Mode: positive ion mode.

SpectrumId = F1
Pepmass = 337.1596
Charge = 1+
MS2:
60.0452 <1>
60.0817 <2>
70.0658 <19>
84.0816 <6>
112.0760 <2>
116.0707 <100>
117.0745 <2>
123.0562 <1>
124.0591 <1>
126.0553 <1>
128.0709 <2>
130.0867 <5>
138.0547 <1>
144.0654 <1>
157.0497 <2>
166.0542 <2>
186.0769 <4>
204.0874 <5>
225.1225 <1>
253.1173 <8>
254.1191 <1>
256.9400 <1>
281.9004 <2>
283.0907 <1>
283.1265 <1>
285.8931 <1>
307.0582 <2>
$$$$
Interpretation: Ion formula probably C13H25N2O8+. RT = 1.7 min Energy setting: 30.
Annotated peaks: 70.0658: C4H8N+; 84.0816: C5H10N+; 116.0707: C5H10NO2+; 130.0867: C6H12NO2+; 204.0874: C8H14NO5+
Ranked candidates for C13H24N2O8 [M+H]+: CC(=O)NC1C(O)OC(CO)C(O)C1OC(C)CNCC(=O)O: 0.43; none of these: 0.57

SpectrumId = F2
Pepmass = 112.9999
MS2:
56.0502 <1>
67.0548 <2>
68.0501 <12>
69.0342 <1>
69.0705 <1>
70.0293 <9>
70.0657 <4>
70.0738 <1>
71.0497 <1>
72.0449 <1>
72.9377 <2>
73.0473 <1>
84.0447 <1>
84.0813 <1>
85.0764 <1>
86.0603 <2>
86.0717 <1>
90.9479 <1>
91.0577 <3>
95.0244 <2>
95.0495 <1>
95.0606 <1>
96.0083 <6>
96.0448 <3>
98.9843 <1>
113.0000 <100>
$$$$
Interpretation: Not annotated. RT = 1.7 min Energy setting: 30.

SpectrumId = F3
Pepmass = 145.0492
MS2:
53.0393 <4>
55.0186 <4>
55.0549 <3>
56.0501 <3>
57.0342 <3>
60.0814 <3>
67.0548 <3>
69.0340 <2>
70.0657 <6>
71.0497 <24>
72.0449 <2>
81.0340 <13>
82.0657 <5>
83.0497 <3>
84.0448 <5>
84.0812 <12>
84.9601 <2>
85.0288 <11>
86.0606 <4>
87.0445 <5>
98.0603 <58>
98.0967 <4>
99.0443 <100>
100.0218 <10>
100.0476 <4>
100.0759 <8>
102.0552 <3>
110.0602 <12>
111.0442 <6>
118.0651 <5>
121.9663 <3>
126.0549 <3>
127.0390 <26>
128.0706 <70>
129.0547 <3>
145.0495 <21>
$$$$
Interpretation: Losses from the precursor: H2O to 127.0390, CH2O2 to 99.0443, CH2O2 + H2O to 81.0340, C2H2O3 to 71.0497. By mass alone: 127.0390 C6H7O3+, 111.0442 C6H7O2+, 110.0602 C6H8NO+, 99.0443 C5H7O2+, 85.0288 C4H5O2+, 81.0340 C5H5O+, 71.0497 C4H7O+. RT = 1.7 min Energy setting: 30.

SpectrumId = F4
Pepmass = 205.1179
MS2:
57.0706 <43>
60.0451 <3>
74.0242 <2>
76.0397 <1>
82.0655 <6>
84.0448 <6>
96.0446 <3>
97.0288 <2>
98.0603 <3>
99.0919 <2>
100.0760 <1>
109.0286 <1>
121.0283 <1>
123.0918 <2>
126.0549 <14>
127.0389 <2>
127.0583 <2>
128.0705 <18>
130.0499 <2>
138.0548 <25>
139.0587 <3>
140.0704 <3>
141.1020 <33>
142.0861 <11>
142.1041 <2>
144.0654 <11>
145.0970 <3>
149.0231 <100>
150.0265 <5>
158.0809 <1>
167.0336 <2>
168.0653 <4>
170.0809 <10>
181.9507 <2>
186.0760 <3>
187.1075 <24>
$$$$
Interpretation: Ion formula C8H17N2O4+; adduct and structure open. Class: Carboxylic acids and derivatives. RT = 1.7 min Energy setting: 30.
Annotated peaks: 57.0706: C4H9+; 82.0655: C5H8N+; 84.0448: C4H6NO+; 126.0549: C6H8NO2+; 128.0705: C6H10NO2+; 138.0548: C7H8NO2+; 141.1020: C7H13N2O+; 142.0861: C7H12NO2+; 144.0654: C6H10NO3+; 170.0809: C8H12NO3+; 187.1075: C8H15N2O3+

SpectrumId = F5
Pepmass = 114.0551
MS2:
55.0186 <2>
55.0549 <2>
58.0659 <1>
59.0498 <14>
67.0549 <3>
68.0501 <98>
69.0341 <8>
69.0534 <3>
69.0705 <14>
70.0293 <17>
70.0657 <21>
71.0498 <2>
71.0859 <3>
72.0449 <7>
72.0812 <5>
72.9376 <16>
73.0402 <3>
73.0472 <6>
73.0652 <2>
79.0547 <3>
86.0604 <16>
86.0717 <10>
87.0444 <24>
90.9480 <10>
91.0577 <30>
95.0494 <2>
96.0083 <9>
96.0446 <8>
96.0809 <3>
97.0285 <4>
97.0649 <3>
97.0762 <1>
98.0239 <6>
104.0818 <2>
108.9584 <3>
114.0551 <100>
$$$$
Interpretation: Likely formula C5H7NO2 ([M+H]+, ion C5H8NO2+). The spectrum may be mixed. RT = 1.7 min Energy setting: 30.
Annotated peaks: 59.0498: C3H7O+; 68.0501: C4H6N+; 69.0341: C4H5O+; 70.0293: C3H4NO+; 70.0657: C4H8N+; 72.0449: C3H6NO+; 86.0604: C4H8NO+; 87.0444: C4H7O2+; 96.0446: C5H6NO+; 98.0239: C4H4NO2+; 114.0551: C5H8NO2+ (precursor)

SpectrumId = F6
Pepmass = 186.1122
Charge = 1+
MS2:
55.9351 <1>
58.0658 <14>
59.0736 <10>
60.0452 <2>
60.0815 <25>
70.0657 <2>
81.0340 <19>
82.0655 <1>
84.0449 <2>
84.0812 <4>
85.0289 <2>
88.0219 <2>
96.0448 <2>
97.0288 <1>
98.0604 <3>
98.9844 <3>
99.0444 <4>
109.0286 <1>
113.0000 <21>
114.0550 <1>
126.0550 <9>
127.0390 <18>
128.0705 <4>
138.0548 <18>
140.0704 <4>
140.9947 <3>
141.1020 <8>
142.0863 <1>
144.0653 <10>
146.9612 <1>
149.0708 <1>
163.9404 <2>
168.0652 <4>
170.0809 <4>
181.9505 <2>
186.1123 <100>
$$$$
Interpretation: Ion formula probably C9H16NO3+. A better scan would help confirm this. RT = 1.7 min Energy setting: 30.
Annotated peaks: 58.0658: C3H8N+; 60.0452: C2H6NO+; 60.0815: C3H10N+; 70.0657: C4H8N+; 81.0340: C5H5O+; 82.0655: C5H8N+; 84.0449: C4H6NO+; 84.0812: C5H10N+; 85.0289: C4H5O2+; 96.0448: C5H6NO+; 97.0288: C5H5O2+; 98.0604: C5H8NO+; 99.0444: C5H7O2+; 109.0286: C6H5O2+; 114.0550: C5H8NO2+; 126.0550: C6H8NO2+; 127.0390: C6H7O3+; 128.0705: C6H10NO2+; 138.0548: C7H8NO2+; 140.0704: C7H10NO2+; 142.0863: C7H12NO2+; 144.0653: C6H10NO3+; 170.0809: C8H12NO3+; 186.1123: C9H16NO3+ (precursor)

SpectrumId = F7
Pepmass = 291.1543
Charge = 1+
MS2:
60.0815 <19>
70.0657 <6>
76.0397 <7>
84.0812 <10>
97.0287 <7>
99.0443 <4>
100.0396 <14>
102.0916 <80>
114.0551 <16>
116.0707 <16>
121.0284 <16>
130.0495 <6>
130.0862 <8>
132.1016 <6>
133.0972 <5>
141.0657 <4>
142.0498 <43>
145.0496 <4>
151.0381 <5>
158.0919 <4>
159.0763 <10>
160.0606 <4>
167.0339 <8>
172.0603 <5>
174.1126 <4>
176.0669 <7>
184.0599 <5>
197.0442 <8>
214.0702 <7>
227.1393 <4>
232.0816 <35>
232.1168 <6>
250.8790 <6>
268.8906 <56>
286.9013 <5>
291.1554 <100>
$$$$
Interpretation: Ion formula probably C12H23N2O6+. The call may need more than this one scan. RT = 1.7 min Energy setting: 30.
Annotated peaks: 60.0815: C3H10N+; 70.0657: C4H8N+; 76.0397: C2H6NO2+; 84.0812: C5H10N+; 97.0287: C5H5O2+; 99.0443: C5H7O2+; 100.0396: C4H6NO2+; 102.0916: C5H12NO+; 114.0551: C5H8NO2+; 116.0707: C5H10NO2+; 121.0284: C7H5O2+; 130.0495: C5H8NO3+; 130.0862: C6H12NO2+; 132.1016: C6H14NO2+; 133.0972: C5H13N2O2+; 141.0657: C6H9N2O2+; 142.0498: C6H8NO3+; 145.0496: C6H9O4+; 159.0763: C6H11N2O3+; 160.0606: C6H10NO4+; 172.0603: C7H10NO4+; 174.1126: C8H16NO3+; 227.1393: C11H19N2O3+; 232.0816: C9H14NO6+; 291.1554: C12H23N2O6+ (precursor)

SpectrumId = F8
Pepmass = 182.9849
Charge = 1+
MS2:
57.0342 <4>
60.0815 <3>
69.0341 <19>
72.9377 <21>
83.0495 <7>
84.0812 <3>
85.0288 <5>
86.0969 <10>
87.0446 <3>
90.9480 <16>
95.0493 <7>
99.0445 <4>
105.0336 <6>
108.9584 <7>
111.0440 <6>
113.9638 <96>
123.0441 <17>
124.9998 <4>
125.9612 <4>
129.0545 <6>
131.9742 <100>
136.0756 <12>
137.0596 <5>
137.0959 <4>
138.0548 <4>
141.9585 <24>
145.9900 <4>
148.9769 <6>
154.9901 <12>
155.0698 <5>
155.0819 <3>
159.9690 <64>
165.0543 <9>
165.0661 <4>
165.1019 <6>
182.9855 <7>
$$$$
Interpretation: Reads as iron adduct ion (FeC5H7N2O2+). A better scan would help confirm this. RT = 1.7 min Energy setting: 30.

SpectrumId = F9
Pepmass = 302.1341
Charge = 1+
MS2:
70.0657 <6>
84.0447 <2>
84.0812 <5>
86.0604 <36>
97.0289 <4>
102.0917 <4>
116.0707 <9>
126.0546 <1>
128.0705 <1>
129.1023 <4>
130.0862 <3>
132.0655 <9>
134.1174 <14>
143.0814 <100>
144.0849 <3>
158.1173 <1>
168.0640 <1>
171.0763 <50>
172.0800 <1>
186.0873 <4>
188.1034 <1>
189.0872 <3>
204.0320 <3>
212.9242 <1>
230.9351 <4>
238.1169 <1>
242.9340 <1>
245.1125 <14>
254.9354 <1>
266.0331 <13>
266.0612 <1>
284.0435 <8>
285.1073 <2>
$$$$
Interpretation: [M+H]+ of C12H19N3O6; a weak lead is NCC(=O)N1CC(O)CC1C(=O)N1CC(O)CC1C(=O)O or something close to it. Class: Carboxylic acids and derivatives. RT = 1.7 min Energy setting: 30.
Annotated peaks: 70.0657: C4H8N+; 84.0812: C5H10N+; 86.0604: C4H8NO+; 116.0707: C5H10NO2+; 129.1023: C6H13N2O+; 132.0655: C5H10NO3+; 134.1174: C6H16NO2+; 143.0814: C6H11N2O2+; 171.0763: C7H11N2O3+; 186.0873: C7H12N3O3+
Ranked candidates for C12H19N3O6 [M+H]+: NCC(=O)N1CC(O)CC1C(=O)N1CC(O)CC1C(=O)O: 0.69; NCC(=O)N1CC(O)CC1C(=O)N1CCC(O)C1C(=O)O: 0.03; none of these: 0.28

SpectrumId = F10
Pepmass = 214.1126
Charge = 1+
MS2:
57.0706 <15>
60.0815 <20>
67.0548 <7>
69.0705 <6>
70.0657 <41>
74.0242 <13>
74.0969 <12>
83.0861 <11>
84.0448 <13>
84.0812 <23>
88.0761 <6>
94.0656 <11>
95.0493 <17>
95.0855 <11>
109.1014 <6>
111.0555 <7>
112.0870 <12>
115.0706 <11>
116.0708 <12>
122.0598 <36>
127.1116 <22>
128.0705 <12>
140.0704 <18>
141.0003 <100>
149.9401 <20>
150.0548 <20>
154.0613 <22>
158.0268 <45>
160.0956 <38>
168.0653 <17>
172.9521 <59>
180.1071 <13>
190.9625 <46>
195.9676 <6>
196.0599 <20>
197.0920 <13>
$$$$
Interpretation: By mass alone: 112.0870 C5H10N3+, 109.1014 C8H13+, 94.0656 C6H8N+, 84.0812 C5H10N+, 83.0861 C6H11+, 74.0969 C4H12N+, 70.0657 C4H8N+, 69.0705 C5H9+, 67.0548 C5H7+, 60.0815 C3H10N+, 57.0706 C4H9+. RT = 1.7 min Energy setting: 30.

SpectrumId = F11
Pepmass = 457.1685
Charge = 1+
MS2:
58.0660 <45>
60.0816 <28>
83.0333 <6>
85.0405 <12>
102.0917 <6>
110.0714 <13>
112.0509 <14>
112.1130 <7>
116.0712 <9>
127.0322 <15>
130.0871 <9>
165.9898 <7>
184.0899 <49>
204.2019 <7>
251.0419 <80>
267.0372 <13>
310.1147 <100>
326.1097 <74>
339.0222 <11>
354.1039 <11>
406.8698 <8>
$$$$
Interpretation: By mass alone: 130.0871 C6H12NO2+, 116.0712 C5H10NO2+, 112.0509 C4H6N3O+, 110.0714 C5H8N3+, 102.0917 C5H12NO+. RT = 1.7 min Energy setting: 30.

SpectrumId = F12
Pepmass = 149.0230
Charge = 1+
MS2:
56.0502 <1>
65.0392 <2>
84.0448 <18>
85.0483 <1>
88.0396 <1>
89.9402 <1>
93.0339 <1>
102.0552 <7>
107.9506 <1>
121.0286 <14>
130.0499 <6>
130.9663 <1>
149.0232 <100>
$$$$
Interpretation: Ion formula probably C8H5O3+. RT = 1.7 min Energy setting: 30.

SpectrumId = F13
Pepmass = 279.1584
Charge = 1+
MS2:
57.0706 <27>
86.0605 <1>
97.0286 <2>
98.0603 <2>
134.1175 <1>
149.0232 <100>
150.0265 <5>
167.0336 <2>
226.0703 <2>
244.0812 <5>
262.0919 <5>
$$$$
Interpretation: [M+H]+ of C16H22O4; a weak lead is Dibutyl phthalate, CCCCOC(=O)c1ccccc1C(=O)OCCCC or something close to it. Class: Benzene and substituted derivatives. RT = 1.7 min Energy setting: 30.
Annotated peaks: 57.0706: C4H9+; 149.0232: C8H5O3+
Ranked candidates for C16H22O4 [M+H]+: Dibutyl phthalate, CCCCOC(=O)c1ccccc1C(=O)OCCCC: 0.55; Diisobutyl phthalate, CC(C)COC(=O)c1ccccc1C(=O)OCC(C)C: 0.11; none of these: 0.34

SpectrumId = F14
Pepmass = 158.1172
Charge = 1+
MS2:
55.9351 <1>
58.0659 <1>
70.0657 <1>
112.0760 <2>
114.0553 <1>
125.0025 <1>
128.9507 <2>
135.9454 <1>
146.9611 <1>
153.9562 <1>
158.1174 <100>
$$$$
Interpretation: Likely formula C8H15NO2 ([M+H]+, ion C8H16NO2+). RT = 1.7 min Energy setting: 30.

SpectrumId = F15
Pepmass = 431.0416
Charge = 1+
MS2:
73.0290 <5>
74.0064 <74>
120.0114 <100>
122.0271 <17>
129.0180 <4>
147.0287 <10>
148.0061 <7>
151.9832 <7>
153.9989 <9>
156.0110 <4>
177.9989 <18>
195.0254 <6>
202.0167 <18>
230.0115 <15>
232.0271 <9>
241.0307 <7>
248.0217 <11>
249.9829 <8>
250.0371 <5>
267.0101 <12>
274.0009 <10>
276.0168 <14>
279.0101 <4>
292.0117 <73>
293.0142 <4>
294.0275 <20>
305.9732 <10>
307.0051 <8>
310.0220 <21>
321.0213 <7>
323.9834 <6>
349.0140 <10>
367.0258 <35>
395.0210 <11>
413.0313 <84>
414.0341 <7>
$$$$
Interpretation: Losses from the precursor: H2O to 413.0313, 2 H2O to 395.0210, CH2O2 + H2O to 367.0258. By mass alone: 73.0290 C3H5O2+. RT = 1.7 min Energy setting: 30.

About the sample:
Organism or sample type: Mus musculus
MS platform: Thermo Q Exactive Orbitrap
Run details: material: kidney; time: day 21 after surgery; strain: C57BL/6; treatment: sham surgery; method: positive mode
Study: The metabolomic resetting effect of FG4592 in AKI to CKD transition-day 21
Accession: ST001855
